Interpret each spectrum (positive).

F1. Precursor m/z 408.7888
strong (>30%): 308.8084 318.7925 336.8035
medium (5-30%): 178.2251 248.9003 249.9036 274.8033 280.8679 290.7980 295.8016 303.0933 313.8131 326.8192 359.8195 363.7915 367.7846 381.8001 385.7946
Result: Likely inorganic or metal-containing ion. Energy setting: 25.

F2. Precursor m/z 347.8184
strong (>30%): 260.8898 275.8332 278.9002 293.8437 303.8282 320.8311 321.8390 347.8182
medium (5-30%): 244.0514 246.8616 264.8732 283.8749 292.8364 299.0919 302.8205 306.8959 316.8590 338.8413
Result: Likely inorganic or metal-containing ion. Energy setting: 20.

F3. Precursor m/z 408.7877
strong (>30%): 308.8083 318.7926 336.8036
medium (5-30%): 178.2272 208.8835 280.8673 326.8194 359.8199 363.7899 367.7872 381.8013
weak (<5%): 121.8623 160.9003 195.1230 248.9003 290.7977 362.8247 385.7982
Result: Likely inorganic or metal-containing ion. Energy setting: 25.

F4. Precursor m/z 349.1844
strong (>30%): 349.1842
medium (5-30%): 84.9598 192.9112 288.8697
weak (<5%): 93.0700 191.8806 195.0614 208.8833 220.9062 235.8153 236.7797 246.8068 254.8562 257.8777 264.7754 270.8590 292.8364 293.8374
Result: Ion formula probably C14H30NaO8+. Another ion of the same compound would help confirm this. Energy setting: 40.

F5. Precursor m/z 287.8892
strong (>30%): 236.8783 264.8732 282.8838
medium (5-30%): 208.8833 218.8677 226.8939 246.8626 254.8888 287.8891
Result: Likely inorganic or metal-containing ion. Energy setting: 20.

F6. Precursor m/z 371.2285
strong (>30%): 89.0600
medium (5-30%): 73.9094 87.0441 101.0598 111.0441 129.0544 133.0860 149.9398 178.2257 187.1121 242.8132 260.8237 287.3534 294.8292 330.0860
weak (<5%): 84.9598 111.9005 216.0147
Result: Tentatively Octaethylene glycol, OCCOCCOCCOCCOCCOCCOCCOCCO (C16H34O9, [M+H]+). This scan alone may not settle the call. Energy setting: 40.
Candidates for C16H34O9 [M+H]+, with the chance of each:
  Octaethylene glycol, OCCOCCOCCOCCOCCOCCOCCOCCO (0.64)
  something else (0.36)
Peaks:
  187.1121 C13H15O+
  133.0860 C6H13O3+
  129.0544 C6H9O3+
  111.0441 C6H7O2+
  101.0598 C5H9O2+
  89.0600 C4H9O2+
  87.0441 C4H7O2+

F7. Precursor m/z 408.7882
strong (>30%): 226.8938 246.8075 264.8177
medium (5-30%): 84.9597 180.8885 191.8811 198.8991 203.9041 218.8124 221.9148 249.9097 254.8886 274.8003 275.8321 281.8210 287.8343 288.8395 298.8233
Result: Likely inorganic or metal-containing ion. Energy setting: 60.

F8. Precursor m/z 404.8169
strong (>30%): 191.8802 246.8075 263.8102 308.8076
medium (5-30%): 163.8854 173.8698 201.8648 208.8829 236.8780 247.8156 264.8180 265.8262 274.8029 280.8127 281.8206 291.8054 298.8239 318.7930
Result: Likely inorganic or metal-containing ion. Energy setting: 60.

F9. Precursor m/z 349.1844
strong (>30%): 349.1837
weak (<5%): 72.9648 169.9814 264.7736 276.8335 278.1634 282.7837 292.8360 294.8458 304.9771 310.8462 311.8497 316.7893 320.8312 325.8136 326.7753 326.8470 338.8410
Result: Ion formula probably C14H30NaO8+. Another ion of the same compound would help confirm this. Energy setting: 30.

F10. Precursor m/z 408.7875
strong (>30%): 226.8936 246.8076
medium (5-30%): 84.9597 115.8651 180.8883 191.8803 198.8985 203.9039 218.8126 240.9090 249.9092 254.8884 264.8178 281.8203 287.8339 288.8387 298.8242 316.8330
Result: Likely inorganic or metal-containing ion. Energy setting: 60.

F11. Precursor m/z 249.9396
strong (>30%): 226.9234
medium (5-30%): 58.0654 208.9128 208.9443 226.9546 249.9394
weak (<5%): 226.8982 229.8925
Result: Likely inorganic or metal-containing ion. Energy setting: 15.

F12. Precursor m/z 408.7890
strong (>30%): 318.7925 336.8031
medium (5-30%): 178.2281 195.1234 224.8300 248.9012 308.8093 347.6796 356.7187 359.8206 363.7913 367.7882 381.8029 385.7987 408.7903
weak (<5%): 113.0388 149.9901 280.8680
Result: Likely inorganic or metal-containing ion. Energy setting: 20.

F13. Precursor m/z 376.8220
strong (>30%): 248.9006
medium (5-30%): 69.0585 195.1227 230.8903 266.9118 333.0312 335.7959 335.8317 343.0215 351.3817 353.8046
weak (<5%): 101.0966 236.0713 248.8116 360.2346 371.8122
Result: Likely inorganic or metal-containing ion. Energy setting: 20.

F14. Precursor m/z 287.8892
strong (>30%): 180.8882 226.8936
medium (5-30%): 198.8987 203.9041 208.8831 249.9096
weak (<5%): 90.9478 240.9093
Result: Likely inorganic or metal-containing ion. Energy setting: 50.

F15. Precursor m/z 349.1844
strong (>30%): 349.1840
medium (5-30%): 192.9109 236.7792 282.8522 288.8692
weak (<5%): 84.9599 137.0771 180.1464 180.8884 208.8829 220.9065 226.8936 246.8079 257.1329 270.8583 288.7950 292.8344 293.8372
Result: Ion formula probably C14H30NaO8+. Another ion of the same compound would help confirm this. Energy setting: 40.

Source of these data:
Organism listed for the study: Homo sapiens
Study: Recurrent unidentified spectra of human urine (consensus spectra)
